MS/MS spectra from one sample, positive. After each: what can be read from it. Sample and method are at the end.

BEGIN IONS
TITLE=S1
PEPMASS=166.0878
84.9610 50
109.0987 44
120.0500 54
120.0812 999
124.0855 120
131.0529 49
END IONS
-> Likely formula C9H11NO2 ([M+H]+, ion C9H12NO2+). This scan alone may not settle the call. Retention time: 395 s.
Ranked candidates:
Cinnamic acid, O=C(O)C=Cc1ccccc1 as [M+NH4]+ 0.16
Phenylalanine, NC(Cc1ccccc1)C(=O)O as [M+H]+ 0.04
not listed 0.80
Assigned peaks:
120.0812 = C8H10N+ (loss of CH2O2)

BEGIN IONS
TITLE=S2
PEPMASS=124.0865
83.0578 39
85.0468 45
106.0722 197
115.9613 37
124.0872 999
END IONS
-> Composition C6H10N3+; not identified further. This scan alone may not settle the call. Retention time: 407 s.

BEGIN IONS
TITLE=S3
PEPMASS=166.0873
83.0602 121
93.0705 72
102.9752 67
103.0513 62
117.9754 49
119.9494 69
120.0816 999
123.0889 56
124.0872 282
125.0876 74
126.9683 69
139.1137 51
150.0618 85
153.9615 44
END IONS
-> Tentatively Phenylalanine, NC(Cc1ccccc1)C(=O)O (C9H11NO2, [M+H]+). This scan alone may not settle the call. Retention time: 415 s.
Ranked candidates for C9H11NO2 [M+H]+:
Phenylalanine, NC(Cc1ccccc1)C(=O)O 0.58
not listed 0.42
Assigned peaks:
93.0705 = C7H9+ (loss of C2H3NO2)
120.0816 = C8H10N+ (loss of CH2O2)

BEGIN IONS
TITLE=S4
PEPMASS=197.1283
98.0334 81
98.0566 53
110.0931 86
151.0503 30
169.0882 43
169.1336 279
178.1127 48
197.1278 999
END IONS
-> Ion formula probably C10H17N2O2+. Retention time: 417 s.

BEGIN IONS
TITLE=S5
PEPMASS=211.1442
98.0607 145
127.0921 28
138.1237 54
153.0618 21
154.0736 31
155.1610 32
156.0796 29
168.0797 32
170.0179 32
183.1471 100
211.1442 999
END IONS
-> Tentatively Cyclo(proline-leucine), CC(C)CC1NC(=O)C2CCCN2C1=O or a related isomer (C11H18N2O2, [M+H]+). Retention time: 418 s.

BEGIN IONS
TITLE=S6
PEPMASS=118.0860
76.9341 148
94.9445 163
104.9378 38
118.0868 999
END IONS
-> Composition C5H12NO2+; not identified further. This scan alone may not settle the call. Retention time: 425 s.

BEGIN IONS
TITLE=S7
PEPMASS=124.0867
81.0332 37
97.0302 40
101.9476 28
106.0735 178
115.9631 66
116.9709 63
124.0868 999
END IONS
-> Composition C6H10N3+; not identified further. This scan alone may not settle the call. Retention time: 430 s.

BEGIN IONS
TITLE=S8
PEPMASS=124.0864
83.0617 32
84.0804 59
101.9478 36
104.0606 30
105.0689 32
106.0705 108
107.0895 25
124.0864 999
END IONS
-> Composition C6H10N3+; not identified further. This scan alone may not settle the call. Retention time: 431 s.

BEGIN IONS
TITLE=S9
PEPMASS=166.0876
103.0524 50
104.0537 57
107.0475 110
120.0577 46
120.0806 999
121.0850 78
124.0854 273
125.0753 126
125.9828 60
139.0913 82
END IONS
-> Ion formula probably C9H12NO2+. This scan alone may not settle the call. Retention time: 435 s.
Ranked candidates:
Cinnamic acid, O=C(O)C=Cc1ccccc1 as [M+NH4]+ 0.27
Phenylalanine, NC(Cc1ccccc1)C(=O)O as [M+H]+ 0.04
not listed 0.69
Assigned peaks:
107.0475 = C7H7O+ (loss of C2H5NO)
120.0806 = C8H10N+ (loss of CH2O2)

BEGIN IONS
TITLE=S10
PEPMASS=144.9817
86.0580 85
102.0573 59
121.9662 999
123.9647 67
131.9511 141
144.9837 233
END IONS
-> Ion formula probably C2H7ClO3P+. Much of the strong signal is not assigned to this ion. Retention time: 445 s.

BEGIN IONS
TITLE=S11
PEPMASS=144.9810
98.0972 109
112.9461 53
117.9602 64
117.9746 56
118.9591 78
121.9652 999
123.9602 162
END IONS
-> Reads as inorganic or metal-containing ion. Retention time: 449 s.

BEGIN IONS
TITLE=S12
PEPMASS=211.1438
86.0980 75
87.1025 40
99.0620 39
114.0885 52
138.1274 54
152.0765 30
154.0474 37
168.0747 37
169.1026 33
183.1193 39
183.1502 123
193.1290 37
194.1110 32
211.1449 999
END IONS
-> Composition C11H19N2O2+; not identified further. Retention time: 451 s.

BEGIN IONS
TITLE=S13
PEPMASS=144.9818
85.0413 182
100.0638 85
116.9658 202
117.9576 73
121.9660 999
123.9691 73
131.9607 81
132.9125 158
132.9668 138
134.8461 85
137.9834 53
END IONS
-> Ion formula probably C5H2N2NaS+. Much of the strong signal is not assigned to this ion. Retention time: 460 s.

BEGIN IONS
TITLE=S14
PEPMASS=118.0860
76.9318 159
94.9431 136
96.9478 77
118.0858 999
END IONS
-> Composition C5H12NO2+; not identified further. This scan alone may not settle the call. Retention time: 462 s.

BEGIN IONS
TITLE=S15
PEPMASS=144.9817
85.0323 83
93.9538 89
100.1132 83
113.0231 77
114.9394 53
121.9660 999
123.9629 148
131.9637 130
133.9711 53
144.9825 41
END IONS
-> Reads as inorganic or metal-containing ion. Retention time: 466 s.

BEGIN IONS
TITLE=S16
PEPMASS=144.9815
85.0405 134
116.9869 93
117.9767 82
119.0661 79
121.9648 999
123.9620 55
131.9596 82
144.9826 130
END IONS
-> Reads as inorganic or metal-containing ion. Retention time: 468 s.

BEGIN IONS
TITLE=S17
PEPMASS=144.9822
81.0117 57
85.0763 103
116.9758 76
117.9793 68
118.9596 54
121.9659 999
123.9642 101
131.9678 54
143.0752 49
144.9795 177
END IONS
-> Reads as inorganic or metal-containing ion. Retention time: 474 s.

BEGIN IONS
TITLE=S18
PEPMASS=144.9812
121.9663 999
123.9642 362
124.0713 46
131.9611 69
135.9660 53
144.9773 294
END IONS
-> Ion formula probably C2H7ClO3P+. Much of the strong signal is not assigned to this ion. Retention time: 491 s.

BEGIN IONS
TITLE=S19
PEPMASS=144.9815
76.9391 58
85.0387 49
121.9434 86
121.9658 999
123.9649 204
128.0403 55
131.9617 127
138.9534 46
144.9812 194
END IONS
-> Reads as inorganic or metal-containing ion. Retention time: 493 s.

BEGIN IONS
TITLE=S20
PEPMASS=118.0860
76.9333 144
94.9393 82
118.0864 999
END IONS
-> Ion formula probably C5H12NO2+. This scan alone may not settle the call. Retention time: 493 s.

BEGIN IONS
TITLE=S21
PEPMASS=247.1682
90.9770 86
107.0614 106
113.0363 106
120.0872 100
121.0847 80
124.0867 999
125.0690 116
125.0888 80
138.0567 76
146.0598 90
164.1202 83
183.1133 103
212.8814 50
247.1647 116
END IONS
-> Composition C12H19N6+; not identified further. This scan alone may not settle the call. Retention time: 503 s.
Assigned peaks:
107.0614 = C6H7N2+ (loss of C6H12N4)
124.0867 = C6H10N3+ (loss of C6H9N3)
247.1647 = C12H19N6+ (precursor)

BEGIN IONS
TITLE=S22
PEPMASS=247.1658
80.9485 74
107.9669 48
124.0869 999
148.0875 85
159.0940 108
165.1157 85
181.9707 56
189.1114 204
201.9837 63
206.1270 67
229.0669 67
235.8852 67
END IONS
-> Ion formula probably C11H23N2O4+. Retention time: 511 s.
Assigned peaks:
189.1114 = C9H17O4+ (loss of C2H6N2)

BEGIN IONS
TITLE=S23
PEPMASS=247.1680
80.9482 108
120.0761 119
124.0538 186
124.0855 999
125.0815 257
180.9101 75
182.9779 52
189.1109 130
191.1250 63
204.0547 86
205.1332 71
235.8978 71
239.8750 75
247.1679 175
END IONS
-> Composition C12H19N6+; not identified further. This scan alone may not settle the call. Retention time: 512 s.
Assigned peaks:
124.0855 = C6H10N3+ (loss of C6H9N3)
125.0815 = C5H9N4+ (loss of C7H10N2)
247.1679 = C12H19N6+ (precursor)

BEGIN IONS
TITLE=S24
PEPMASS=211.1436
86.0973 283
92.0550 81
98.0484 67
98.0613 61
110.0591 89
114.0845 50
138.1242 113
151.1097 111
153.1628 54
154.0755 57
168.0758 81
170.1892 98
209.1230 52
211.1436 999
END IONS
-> Composition C11H19N2O2+; not identified further. This scan alone may not settle the call. Retention time: 514 s.

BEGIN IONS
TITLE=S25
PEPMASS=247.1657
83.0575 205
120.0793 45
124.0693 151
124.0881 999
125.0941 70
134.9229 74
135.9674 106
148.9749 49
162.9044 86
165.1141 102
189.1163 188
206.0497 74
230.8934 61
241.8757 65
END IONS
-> Composition C12H19N6+; not identified further. This scan alone may not settle the call. Retention time: 515 s.
Assigned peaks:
120.0793 = C8H10N+ (loss of C4H9N5)
124.0881 = C6H10N3+ (loss of C6H9N3)
165.1141 = C8H13N4+ (loss of C4H6N2)

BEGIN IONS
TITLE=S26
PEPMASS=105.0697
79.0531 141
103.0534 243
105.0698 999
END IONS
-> Composition C8H9+; not identified further. Retention time: 519 s.

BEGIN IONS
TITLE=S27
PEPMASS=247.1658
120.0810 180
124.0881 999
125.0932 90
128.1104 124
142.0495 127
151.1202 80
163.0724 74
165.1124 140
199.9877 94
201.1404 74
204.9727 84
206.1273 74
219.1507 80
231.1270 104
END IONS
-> Composition C12H19N6+; not identified further. This scan alone may not settle the call. Retention time: 521 s.
Assigned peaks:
120.0810 = C8H10N+ (loss of C4H9N5)
124.0881 = C6H10N3+ (loss of C6H9N3)
163.0724 = C6H7N6+ (loss of C6H12)
165.1124 = C8H13N4+ (loss of C4H6N2)

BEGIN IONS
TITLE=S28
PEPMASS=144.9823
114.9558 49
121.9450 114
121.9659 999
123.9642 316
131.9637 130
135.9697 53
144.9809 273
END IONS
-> Reads as inorganic or metal-containing ion. Retention time: 522 s.

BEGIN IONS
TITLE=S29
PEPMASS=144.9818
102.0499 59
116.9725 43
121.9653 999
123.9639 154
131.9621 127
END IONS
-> Reads as inorganic or metal-containing ion. Retention time: 524 s.

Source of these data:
Study organism: Escherichia coli
Acquired on: maXis 4G
Extract: solid-phase extraction, methanol eluate
Material: culture supernatant
Medium: tryptic soy broth
Data set: AMG Bloom Attack
